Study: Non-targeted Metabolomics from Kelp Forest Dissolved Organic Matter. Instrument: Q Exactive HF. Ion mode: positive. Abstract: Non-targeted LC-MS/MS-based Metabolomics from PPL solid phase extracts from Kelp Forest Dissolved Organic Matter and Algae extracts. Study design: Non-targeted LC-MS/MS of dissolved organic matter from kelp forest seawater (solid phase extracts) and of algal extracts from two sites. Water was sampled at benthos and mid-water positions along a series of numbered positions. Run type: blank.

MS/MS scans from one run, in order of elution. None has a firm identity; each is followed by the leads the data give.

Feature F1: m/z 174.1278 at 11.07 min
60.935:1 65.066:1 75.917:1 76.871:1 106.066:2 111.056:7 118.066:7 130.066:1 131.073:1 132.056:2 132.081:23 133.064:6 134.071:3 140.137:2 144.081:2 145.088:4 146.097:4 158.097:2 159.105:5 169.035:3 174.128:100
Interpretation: Mass differences fit C2H4 to 146.097, C3H6 to 132.081, C4H8 to 118.066. [M+H]+ of C12H15N, probably 2,2,4-Trimethyl-1,2-dihydroquinoline, CC1=CC(C)(C)Nc2ccccc21. Likely class: Quinolines and derivatives.
Possible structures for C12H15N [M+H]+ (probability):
  2,2,4-Trimethyl-1,2-dihydroquinoline, CC1=CC(C)(C)Nc2ccccc21 0.84
  something else 0.16

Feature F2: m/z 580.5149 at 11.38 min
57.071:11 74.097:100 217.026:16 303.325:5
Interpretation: Unknown.

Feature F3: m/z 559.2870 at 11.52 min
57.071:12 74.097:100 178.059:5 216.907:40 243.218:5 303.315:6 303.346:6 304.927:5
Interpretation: No confident match or formula.

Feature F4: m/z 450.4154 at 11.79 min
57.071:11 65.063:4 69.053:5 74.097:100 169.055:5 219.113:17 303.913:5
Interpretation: Unknown.

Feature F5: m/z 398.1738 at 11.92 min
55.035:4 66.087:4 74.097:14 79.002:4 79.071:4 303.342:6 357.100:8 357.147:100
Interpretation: Ranked ion formulas (unconfirmed): C24H25NNaO3+ 0.29.

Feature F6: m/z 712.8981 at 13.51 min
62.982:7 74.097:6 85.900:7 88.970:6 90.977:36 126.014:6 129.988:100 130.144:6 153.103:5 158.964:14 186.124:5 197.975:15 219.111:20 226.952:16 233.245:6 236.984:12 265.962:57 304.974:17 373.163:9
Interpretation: Unassigned.

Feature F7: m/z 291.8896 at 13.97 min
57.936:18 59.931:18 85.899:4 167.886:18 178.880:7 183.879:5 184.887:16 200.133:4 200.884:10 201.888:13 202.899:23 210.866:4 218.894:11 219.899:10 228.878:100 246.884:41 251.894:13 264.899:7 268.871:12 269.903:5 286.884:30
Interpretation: Reads as inorganic or metal-containing ion.

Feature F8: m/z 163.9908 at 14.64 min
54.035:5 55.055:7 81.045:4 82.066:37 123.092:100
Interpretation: No annotation.
